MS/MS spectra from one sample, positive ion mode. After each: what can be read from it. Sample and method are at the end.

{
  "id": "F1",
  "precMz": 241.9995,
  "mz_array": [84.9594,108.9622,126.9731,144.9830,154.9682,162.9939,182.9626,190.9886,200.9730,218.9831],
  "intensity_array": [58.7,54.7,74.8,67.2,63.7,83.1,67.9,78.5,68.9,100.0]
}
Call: Reads as inorganic or metal-containing ion. (p = 0.80). It comes off at 0.2 min.

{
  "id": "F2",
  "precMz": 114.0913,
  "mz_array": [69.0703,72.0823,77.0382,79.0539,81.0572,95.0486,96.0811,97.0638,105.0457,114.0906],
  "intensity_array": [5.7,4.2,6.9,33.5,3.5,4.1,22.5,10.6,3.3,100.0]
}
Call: Neutral losses: NH3 to 97.0638, H2O to 96.0811, H2O + NH3 to 79.0539, CH3NO to 69.0703. Main product ions: 96.0811 C6H10N+, 79.0539 C6H7+. Tentatively Caprolactam, OC1=NCCCCC1 (C6H11NO, [M+H]+). (p = 0.69). It comes off at 1.2 min.
Ranked candidates for C6H11NO [M+H]+: Caprolactam, OC1=NCCCCC1 (0.69) | not listed (0.31)

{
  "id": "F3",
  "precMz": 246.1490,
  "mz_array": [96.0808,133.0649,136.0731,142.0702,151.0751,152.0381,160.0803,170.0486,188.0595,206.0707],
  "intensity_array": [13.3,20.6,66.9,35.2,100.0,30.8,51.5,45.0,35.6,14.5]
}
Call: No confident formula. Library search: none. It comes off at 1.2 min.

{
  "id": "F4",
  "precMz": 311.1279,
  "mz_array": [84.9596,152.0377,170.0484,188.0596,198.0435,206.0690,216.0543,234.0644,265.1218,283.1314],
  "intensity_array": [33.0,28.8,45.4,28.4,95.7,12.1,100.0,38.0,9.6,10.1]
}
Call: Reads as calcium adduct ion (CaC13H23N2O4+). (p = 0.59). It comes off at 1.3 min.

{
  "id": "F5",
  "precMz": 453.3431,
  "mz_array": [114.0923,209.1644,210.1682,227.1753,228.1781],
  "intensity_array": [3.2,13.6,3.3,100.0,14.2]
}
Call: Fragment formulas: 227.1753 C12H23N2O2+, 209.1644 C12H21N2O+. Tentative composition C24H45N4O4+. (p = 0.74). It comes off at 1.3 min.

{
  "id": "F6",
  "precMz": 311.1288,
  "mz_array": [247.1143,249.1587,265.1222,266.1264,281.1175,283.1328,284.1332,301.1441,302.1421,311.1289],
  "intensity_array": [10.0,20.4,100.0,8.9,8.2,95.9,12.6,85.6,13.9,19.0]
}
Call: Neutral losses: CO to 283.1328, CH2O2 to 265.1222. Tentative composition C19H19O4+. (p = 0.88). It comes off at 1.9 min.

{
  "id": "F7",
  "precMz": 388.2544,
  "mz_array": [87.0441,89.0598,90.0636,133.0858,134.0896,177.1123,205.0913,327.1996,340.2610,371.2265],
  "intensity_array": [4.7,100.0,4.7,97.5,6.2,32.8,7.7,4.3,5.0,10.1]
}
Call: Neutral losses: NH3 to 371.2265. Likely Octaethylene glycol, OCCOCCOCCOCCOCCOCCOCCOCCO (C16H34O9, [M+NH4]+). (p = 0.88). It comes off at 3.0 min.
Ranked candidates for C16H34O9 [M+NH4]+: Octaethylene glycol, OCCOCCOCCOCCOCCOCCOCCOCCO (0.88) | not listed (0.12)

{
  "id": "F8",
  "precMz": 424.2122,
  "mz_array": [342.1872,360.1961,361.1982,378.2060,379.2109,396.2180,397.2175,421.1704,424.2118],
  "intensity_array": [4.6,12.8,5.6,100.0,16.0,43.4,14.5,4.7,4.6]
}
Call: Neutral losses: CH2O2 to 378.2060, CH2O2 + H2O to 360.1961. Tentative composition C25H30NO5+. (p = 0.63). It comes off at 3.0 min.

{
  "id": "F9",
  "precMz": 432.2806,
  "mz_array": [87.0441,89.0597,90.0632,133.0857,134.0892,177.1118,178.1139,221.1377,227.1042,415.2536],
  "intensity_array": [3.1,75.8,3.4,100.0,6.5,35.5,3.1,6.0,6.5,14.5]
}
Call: Neutral losses: NH3 to 415.2536. Peaks explained: 415.2536 C18H39O10+, 221.1377 C10H21O5+, 177.1118 C8H17O4+, 133.0857 C6H13O3+, 89.0597 C4H9O2+. Likely Nonaethylene glycol, OCCOCCOCCOCCOCCOCCOCCOCCOCCO (C18H38O10, [M+NH4]+). (p = 0.87). It comes off at 3.1 min.
Ranked candidates for C18H38O10 [M+NH4]+: Nonaethylene glycol, OCCOCCOCCOCCOCCOCCOCCOCCOCCO (0.87) | not listed (0.13)

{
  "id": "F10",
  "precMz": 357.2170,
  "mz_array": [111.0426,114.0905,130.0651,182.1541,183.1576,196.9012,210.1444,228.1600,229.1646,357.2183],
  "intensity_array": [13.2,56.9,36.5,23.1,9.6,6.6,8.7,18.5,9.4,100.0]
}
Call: Tentative composition C21H29N2O3+. (p = 0.51). It comes off at 3.2 min.

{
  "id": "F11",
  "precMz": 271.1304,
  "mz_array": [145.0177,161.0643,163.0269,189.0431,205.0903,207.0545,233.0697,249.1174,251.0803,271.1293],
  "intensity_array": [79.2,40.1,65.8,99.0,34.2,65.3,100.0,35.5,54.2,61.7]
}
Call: Reads as calcium adduct ion (CaC9H24N2O3Na+). (p = 0.55). It comes off at 3.3 min.

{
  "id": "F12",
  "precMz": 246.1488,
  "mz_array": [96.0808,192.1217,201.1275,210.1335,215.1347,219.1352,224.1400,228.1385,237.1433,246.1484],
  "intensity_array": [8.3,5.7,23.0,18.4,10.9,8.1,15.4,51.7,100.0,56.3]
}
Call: Neutral losses: H2O to 228.1385, CH3NO to 201.1275. No confident formula. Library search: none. It comes off at 3.4 min.

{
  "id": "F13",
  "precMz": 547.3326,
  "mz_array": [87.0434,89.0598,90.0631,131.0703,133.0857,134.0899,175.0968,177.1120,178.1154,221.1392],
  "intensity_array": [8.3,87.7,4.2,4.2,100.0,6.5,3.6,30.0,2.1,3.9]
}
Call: Likely dodecaethylene glycol, OCCOCCOCCOCCOCCOCCOCCOCCOCCOCCOCCOCCO (C24H50O13, [M+H]+). (p = 0.83). It comes off at 3.4 min.
Ranked candidates for C24H50O13 [M+H]+: dodecaethylene glycol, OCCOCCOCCOCCOCCOCCOCCOCCOCCOCCOCCOCCO (0.83) | not listed (0.17)

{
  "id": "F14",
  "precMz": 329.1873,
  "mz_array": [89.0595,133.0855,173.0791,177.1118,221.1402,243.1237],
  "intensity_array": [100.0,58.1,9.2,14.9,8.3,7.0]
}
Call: Candidate ion formulas, none certain: C17H30O4P+ (score 0.15, explains 72%). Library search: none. It comes off at 3.6 min.

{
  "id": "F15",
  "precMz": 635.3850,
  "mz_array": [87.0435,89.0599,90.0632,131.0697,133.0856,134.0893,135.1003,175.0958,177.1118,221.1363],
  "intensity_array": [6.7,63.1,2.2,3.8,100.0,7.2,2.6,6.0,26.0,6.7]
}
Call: Main product ions: 177.1118 C8H17O4+, 133.0856 C6H13O3+, 89.0599 C4H9O2+. Likely HO-PEG14-OH, OCCOCCOCCOCCOCCOCCOCCOCCOCCOCCOCCOCCOCCOCCO (C28H58O15, [M+H]+). (p = 0.82). It comes off at 3.6 min.
Ranked candidates for C28H58O15 [M+H]+: HO-PEG14-OH, OCCOCCOCCOCCOCCOCCOCCOCCOCCOCCOCCOCCOCCOCCO (0.82) | not listed (0.18)

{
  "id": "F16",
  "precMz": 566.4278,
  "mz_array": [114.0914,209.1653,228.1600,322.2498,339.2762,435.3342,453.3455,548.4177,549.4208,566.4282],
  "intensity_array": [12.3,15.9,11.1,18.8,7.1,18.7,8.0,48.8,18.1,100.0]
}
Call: Neutral losses: H2O to 548.4177. Ion C30H56N5O5+, likely [M+H]+ of C30H55N5O5; structure open. (p = 0.85). It comes off at 3.6 min.
Ranked candidates for C30H55N5O5 [M+H]+: O=C1CCCCCNC(=O)CCCCCNC(=O)CCCCCNC(=O)CCCCCNC(=O)CCCCCN1 (0.45) | not listed (0.55)

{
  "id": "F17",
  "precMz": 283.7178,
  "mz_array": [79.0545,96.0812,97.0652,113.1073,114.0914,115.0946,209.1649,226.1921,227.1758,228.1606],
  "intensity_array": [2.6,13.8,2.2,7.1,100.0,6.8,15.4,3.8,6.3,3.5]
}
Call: No confident formula. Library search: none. It comes off at 3.6 min.

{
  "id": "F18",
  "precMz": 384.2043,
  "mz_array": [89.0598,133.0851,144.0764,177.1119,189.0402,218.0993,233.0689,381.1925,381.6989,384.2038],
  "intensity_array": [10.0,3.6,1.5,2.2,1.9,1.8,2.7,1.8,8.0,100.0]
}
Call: No confident formula. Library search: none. It comes off at 3.7 min.

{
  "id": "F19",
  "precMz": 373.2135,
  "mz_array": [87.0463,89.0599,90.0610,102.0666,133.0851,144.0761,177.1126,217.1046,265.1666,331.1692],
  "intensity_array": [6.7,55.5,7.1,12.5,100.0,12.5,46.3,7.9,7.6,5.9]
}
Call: Reads as magnesium adduct ion (MgC17H35NO4S+). (p = 0.54). It comes off at 3.7 min.

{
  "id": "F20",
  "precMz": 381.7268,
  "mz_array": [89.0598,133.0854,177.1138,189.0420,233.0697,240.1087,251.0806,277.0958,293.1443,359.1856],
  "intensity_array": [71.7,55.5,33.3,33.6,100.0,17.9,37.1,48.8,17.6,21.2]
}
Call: No confident formula. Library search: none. It comes off at 3.7 min.

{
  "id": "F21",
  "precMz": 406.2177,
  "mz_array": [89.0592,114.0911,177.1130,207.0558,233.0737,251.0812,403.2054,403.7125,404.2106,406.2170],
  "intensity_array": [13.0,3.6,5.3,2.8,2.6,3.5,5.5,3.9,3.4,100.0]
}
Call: No confident formula. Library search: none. It comes off at 3.8 min.

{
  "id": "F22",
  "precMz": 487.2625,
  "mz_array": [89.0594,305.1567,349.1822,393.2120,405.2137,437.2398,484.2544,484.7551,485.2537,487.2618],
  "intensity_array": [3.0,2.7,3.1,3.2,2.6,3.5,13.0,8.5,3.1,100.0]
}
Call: No confident formula. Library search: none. It comes off at 3.8 min.

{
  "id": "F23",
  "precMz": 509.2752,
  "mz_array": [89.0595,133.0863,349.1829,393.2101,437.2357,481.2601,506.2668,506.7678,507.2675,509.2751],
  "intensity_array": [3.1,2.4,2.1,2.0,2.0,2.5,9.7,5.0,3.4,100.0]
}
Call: No confident formula. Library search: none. It comes off at 3.9 min.

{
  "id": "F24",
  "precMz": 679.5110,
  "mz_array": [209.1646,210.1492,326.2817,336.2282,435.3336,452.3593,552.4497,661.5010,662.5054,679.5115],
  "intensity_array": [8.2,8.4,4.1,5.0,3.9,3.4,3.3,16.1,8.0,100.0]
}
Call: Neutral losses: H2O to 661.5010. Tentatively O=C1CCCCC(=O)NCCCCCCNC(=O)CCCCC(=O)NCCCCCCNC(=O)CCCCC(=O)NCCCCCCN1 (C36H66N6O6, [M+H]+). (p = 0.60). It comes off at 3.9 min.
Ranked candidates for C36H66N6O6 [M+H]+: O=C1CCCCC(=O)NCCCCCCNC(=O)CCCCC(=O)NCCCCCCNC(=O)CCCCC(=O)NCCCCCCN1 (0.60) | not listed (0.40)

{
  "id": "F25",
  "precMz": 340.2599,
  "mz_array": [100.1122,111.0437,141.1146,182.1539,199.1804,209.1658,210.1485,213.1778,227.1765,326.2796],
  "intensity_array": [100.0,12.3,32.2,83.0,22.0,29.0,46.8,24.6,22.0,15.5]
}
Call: Tentative composition C18H34N3O3+. (p = 0.61). It comes off at 4.0 min.
Ranked candidates for C18H33N3O3 [M+H]+: O=C1CCCCCNC(=O)CCCCC(=O)NCCCCCCN1 (in silico) (0.23) | not listed (0.77)

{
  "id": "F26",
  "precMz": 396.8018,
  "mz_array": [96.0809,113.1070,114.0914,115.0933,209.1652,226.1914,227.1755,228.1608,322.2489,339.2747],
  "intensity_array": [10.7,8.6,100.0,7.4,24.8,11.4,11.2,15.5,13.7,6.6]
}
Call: No confident formula. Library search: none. It comes off at 4.0 min.

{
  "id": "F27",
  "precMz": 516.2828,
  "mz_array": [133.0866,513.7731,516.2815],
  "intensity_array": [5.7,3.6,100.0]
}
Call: [M+NH4]+ of C22H42O10S; a weak lead is CCCCCCCCCCCCOCCOCCOCCOC(=O)CC(C(=O)O)S(=O)(=O)O or something close to it. This scan alone may not settle the call. (p = 0.62). It comes off at 4.0 min.
Ranked candidates for C22H42O10S [M+NH4]+: CCCCCCCCCCCCOCCOCCOCCOC(=O)CC(C(=O)O)S(=O)(=O)O (0.62) | not listed (0.38)

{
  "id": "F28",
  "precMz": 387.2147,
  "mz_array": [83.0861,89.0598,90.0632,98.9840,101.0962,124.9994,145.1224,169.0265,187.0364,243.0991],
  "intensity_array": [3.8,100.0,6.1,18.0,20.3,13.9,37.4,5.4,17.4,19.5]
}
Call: Likely bis[2-(2-butoxyethoxy)ethyl] hydrogen phosphate, CCCCOCCOCCOP(=O)(O)OCCOCCOCCCC (C16H35O8P, [M+H]+). Class: Organic phosphoric acids and derivatives. (p = 0.70). It comes off at 4.4 min.
Ranked candidates for C16H35O8P [M+H]+: bis[2-(2-butoxyethoxy)ethyl] hydrogen phosphate, CCCCOCCOCCOP(=O)(O)OCCOCCOCCCC (0.70) | not listed (0.30)

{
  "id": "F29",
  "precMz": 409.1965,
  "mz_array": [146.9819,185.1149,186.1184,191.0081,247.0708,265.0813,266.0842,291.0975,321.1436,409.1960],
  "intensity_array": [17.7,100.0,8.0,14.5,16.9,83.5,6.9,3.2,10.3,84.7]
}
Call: Tentatively bis[2-(2-butoxyethoxy)ethyl] hydrogen phosphate, CCCCOCCOCCOP(=O)(O)OCCOCCOCCCC (C16H35O8P, [M+Na]+). (p = 0.69). It comes off at 4.4 min.
Ranked candidates for C16H35O8P [M+Na]+: bis[2-(2-butoxyethoxy)ethyl] hydrogen phosphate, CCCCOCCOCCOP(=O)(O)OCCOCCOCCCC (0.69) | not listed (0.31)

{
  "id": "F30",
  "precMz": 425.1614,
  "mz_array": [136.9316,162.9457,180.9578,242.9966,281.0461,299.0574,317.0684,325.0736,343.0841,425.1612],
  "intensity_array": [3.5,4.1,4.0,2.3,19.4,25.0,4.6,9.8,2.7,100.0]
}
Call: Reads as metal adduct ion. (p = 0.51). It comes off at 4.4 min.

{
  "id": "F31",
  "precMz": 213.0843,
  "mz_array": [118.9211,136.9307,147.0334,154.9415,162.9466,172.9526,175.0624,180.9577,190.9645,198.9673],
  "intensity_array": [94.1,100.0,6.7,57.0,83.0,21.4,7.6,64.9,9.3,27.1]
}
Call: Reads as inorganic or metal-containing ion. (p = 0.80). It comes off at 4.5 min.

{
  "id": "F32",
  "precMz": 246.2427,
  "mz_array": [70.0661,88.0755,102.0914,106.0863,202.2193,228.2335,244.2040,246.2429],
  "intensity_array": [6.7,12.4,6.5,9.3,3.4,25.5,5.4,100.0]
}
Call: Ion formula C14H32NO2+; adduct and structure open. This scan alone may not settle the call. It comes off at 4.6 min.

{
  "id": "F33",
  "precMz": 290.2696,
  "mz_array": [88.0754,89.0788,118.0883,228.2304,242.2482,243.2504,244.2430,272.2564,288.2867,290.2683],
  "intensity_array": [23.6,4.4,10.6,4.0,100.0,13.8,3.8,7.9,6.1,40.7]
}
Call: Fragment formulas: 242.2482 C15H32NO+, 88.0754 C4H10NO+. Tentative composition C16H36NO3+. (p = 0.50). It comes off at 5.3 min.
Ranked candidates for C16H36NO3 [M]+: dodecyl-hydroxy-bis(2-hydroxyethyl)azanium, CCCCCCCCCCCC[N+](O)(CCO)CCO (0.43) | not listed (0.57)

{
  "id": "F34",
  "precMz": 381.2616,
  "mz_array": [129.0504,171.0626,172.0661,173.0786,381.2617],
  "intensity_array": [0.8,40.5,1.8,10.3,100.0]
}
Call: Tentative composition C20H38NaO5+. (p = 0.67). It comes off at 5.9 min.

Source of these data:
Source given for the study: Marine Sediment
Instrument: impact
Sample: extract: 50% methanol; material: marine reef sediment; method: C18 RP-UHPLC, positive mode, Bruker maXis Impact
Study: SEED Sediment Samples Dec 2018
Tags: Marine Sediment, Reef, Soil
